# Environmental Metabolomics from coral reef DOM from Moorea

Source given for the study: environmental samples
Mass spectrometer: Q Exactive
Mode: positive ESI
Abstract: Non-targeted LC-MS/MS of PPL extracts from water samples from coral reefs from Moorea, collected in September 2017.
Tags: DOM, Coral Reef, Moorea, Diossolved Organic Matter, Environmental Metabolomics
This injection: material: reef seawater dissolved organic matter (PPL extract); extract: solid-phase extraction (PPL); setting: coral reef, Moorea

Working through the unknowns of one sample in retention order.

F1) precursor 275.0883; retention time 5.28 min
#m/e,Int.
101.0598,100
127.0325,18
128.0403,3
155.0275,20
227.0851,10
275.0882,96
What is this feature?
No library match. No formula scored well. By mass alone: 101.0598 C5H9O2+.

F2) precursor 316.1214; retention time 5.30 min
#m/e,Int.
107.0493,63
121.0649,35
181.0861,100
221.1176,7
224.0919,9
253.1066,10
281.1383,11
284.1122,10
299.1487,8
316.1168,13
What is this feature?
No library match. No formula scored well. By mass alone: 121.0649 C8H9O+, 107.0493 C7H7O+.

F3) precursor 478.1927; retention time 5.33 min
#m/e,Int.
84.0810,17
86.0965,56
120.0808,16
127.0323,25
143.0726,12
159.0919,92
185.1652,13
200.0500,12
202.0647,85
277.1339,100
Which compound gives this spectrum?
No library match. No formula scored well. By mass alone: 159.0919 C10H11N2+, 120.0808 C8H10N+, 86.0965 C5H12N+, 84.0810 C5H10N+. Commonly read as 159.0919 (tryptophan immonium), 120.0808 (phenylalanine immonium), 86.0965 (leucine or isoleucine immonium), though other structures fit.

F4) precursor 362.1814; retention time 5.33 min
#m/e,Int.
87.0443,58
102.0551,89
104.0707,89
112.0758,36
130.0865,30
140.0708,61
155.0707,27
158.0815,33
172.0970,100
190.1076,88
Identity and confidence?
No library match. No formula scored well. By mass alone: 172.0970 C8H14NO3+, 158.0815 C7H12NO3+, 155.0707 C8H11O3+, 140.0708 C7H10NO2+, 130.0865 C6H12NO2+, 112.0758 C6H10NO+, 104.0707 C4H10NO2+, 102.0551 C4H8NO2+, 87.0443 C4H7O2+.

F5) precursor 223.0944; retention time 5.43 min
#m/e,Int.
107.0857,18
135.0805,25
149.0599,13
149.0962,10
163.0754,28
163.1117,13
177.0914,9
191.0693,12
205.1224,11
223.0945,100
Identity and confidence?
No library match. No formula scored well. By mass alone: 107.0857 C8H11+.

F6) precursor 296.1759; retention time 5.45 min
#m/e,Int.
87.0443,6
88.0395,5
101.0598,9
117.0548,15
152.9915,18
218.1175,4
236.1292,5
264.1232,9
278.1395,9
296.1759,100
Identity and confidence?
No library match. No formula scored well. By mass alone: 88.0395 C3H6NO2+, 87.0443 C4H7O2+.

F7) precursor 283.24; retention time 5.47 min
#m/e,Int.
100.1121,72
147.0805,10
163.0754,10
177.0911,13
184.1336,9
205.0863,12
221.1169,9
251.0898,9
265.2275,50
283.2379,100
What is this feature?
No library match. No formula scored well. By mass alone: 100.1121 C6H14N+.

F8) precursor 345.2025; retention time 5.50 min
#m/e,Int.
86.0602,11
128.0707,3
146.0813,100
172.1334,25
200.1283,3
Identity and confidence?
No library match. No formula scored well. By mass alone: 172.1334 C9H18NO2+, 146.0813 C6H12NO3+, 86.0602 C4H8NO+.

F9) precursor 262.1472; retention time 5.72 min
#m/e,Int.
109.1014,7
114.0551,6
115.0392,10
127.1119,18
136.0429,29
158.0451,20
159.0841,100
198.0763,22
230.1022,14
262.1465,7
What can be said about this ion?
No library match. No formula scored well. By mass alone: 127.1119 C8H15O+, 115.0392 C5H7O3+, 114.0551 C5H8NO2+, 109.1014 C8H13+.

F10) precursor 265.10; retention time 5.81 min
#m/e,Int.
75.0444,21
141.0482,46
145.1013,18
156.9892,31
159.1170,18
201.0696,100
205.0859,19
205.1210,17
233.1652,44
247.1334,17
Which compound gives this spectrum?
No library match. No formula scored well. By mass alone: 159.1170 C12H15+, 145.1013 C11H13+, 75.0444 C3H7O2+.

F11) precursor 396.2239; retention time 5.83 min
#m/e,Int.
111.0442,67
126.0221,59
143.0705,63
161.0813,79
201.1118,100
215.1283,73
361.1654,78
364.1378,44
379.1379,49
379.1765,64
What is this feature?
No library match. No formula scored well. By mass alone: 161.0813 C7H13O4+, 143.0705 C7H11O3+, 111.0442 C6H7O2+.

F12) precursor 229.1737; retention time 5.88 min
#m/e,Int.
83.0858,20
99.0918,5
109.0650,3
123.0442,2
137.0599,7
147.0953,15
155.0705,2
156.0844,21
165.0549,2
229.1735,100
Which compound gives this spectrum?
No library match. No formula scored well. By mass alone: 99.0918 C5H11N2+, 83.0858 C6H11+.

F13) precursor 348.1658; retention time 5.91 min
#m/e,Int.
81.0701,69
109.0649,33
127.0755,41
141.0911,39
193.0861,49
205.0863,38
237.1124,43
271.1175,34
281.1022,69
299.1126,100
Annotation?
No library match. No formula scored well. By mass alone: 141.0911 C8H13O2+, 127.0755 C7H11O2+, 109.0649 C7H9O+, 81.0701 C6H9+.

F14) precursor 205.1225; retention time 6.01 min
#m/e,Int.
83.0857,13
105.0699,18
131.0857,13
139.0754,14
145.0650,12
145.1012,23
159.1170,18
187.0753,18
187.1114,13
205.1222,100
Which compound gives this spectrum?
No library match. No formula scored well. By mass alone: 159.1170 C12H15+, 145.1012 C11H13+, 131.0857 C10H11+, 105.0699 C8H9+, 83.0857 C6H11+.

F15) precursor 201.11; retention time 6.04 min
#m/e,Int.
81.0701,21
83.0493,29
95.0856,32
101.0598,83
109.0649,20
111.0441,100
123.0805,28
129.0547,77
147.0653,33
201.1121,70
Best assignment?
Possibly a dimer of the ion at 101.0598. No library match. No formula scored well. By mass alone: 129.0547 C6H9O3+.
